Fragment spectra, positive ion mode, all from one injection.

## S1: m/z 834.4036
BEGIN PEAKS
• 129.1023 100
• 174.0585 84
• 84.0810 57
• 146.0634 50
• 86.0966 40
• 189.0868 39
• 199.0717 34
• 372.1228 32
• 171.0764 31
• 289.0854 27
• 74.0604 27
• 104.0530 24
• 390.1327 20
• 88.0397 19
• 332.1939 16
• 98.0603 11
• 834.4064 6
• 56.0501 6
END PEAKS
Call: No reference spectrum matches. No confident formula. By mass alone: 171.0764 C7H11N2O3+, 129.1023 C6H13N2O+, 98.0603 C5H8NO+, 88.0397 C3H6NO2+, 86.0966 C5H12N+, 84.0810 C5H10N+, 74.0604 C3H8NO+. Often a marker: 86.0966 (leucine or isoleucine immonium), 84.0810 (lysine or pipecolate immonium); isomers are possible. Elutes at 3.0 min.

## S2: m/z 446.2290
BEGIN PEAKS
• 446.2291 100 [C23H32N3O6+ precursor]
• 116.0707 77 [C5H10NO2+]
• 70.0655 57 [C4H8N+]
• 297.1598 33 [C18H21N2O2+ (loss of C5H11NO4)]
• 254.1541 15 [C17H20NO+ (loss of C6H12N2O5)]
• 120.0810 13 [C8H10N+]
• 428.2182 12 [C23H30N3O5+ (loss of H2O)]
• 114.0551 6 [C5H8NO2+]
• 150.0916 6 [C9H12NO+]
• 269.1648 5 [C17H21N2O+ (loss of C6H11NO5)]
• 281.1652 5 [C18H21N2O+ (loss of C5H11NO5)]
• 299.1753 4 [C18H23N2O2+ (loss of C5H9NO4)]
• 296.1533 4
• 317.1860 4 [C18H25N2O3+ (loss of C5H7NO3)]
• 313.1548 4 [C18H21N2O3+ (loss of C5H11NO3)]
• 91.0544 4 [C7H7+]
• 105.0700 4 [C8H9+]
• 146.0605 3 [C9H8NO+]
END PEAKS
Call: Ion formula probably C23H32N3O6+. Another ion of the same compound would help confirm this. Confidence 0.70. Elutes at 3.1 min.

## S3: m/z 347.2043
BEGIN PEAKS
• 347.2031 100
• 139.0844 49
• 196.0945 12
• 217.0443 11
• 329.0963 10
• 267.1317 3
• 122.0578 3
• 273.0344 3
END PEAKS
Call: Ion formula C15H32NaO7+; adduct and structure open. Another ion of the same compound would help confirm this. Elutes at 3.3 min.

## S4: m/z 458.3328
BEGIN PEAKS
• 458.3328 100 [C21H48NO9+ precursor]
• 89.0599 63 [C4H9O2+]
• 133.0860 47
• 413.2753 45 [C19H41O9+ (loss of C2H7N)]
• 103.0755 18 [C5H11O2+]
• 147.1019 17 [C7H15O3+]
• 59.0497 13 [C3H7O+]
• 191.1279 8 [C9H19O4+]
• 177.1126 8
• 87.0443 4 [C4H7O2+]
• 205.1439 4 [C10H21O4+]
• 101.0598 3 [C5H9O2+]
• 73.0289 2
• 145.0863 1
• 131.0701 1
• 209.1393 1
• 253.1639 1
END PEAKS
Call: Ion C21H48NO9+, likely [M+NH4]+ of C21H44O9; structure open. Likely class: Organooxygen compounds. Confidence 0.70. Elutes at 3.6 min.

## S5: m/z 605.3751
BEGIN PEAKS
• 89.0599 100 [C4H9O2+]
• 133.0861 59
• 87.0442 10 [C4H7O2+]
• 177.1122 9
• 91.9129 6
• 96.9126 5
• 239.9850 5
• 80.0242 5
• 83.0150 4
END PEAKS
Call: Ion formula probably C27H57O14+. Likely class: Organooxygen compounds. Confidence 0.78. Elutes at 3.8 min.

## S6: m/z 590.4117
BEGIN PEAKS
• 89.0599 100 [C4H9O2+]
• 133.0862 56
• 590.4138 52 [C27H60NO12+ precursor]
• 87.0442 16 [C4H7O2+]
• 59.0497 13 [C3H7O+]
• 177.1127 10
• 545.3522 7 [C25H53O12+ (loss of C2H7N)]
• 103.0756 5 [C5H11O2+]
• 90.0633 5
• 147.1018 5 [C7H15O3+]
• 191.1282 3
• 134.0893 3
• 131.0704 2
END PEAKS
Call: Ion C27H60NO12+, likely [M+NH4]+ of C27H56O12; structure open. Confidence 0.75. Elutes at 4.2 min.
Possible structures for C27H56O12 [M+NH4]+ (probability): 0.13 CC(CO)OCC(C)OCC(C)OCC(C)OCC(C)OCCOCCOCCOCCOCCOCCO (in silico) | 0.07 CCC(C)COCCOCCOCCOCCOCCOCCOCCOCCOCCOCCOCCO | 0.03 CCCCCOCCOCCOCCOCCOCCOCCOCCOCCOCCOCCOCCO | 0.77 other

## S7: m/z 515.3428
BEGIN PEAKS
• 89.0599 100 [C4H9O2+]
• 133.0860 52
• 59.0497 32 [C3H7O+]
• 515.3430 28 [C24H51O11+ precursor]
• 147.1017 24 [C7H15O3+]
• 103.0755 19 [C5H11O2+]
• 191.1280 12 [C9H19O4+]
• 87.0443 12 [C4H7O2+]
• 101.0599 8 [C5H9O2+]
• 177.1126 7
• 205.1433 4
• 311.2063 4
• 235.1551 3
• 293.1955 3
• 249.1701 3
• 131.0702 2
• 355.2340 2
• 253.1651 2
END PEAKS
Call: Ion C24H51O11+, likely [M+H]+ of C24H50O11; structure open. Likely class: Organooxygen compounds. Confidence 0.73. Elutes at 4.4 min.

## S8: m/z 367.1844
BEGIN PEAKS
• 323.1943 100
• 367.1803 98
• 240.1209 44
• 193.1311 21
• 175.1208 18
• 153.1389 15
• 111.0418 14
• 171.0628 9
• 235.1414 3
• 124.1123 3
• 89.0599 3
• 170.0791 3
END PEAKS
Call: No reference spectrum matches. Ranked ion formulas (unconfirmed): C16H28N2NaO6+ (score 0.15, explains 100%). Precursor loses CO2 to 323.1943. By mass alone: 153.1389 C9H17N2+. Elutes at 4.4 min.

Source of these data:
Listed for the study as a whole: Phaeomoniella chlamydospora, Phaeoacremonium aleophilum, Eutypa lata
MS platform: Q Exactive
Study design: Non-targeted metabolomics of extracts from cultures of grapevine trunk disease fungi, aimed at detecting siderophores. Runs include culture extracts, blanks and pooled QC samples.
This injection: material: fungal culture extract
Data set: Fungal Siderophores
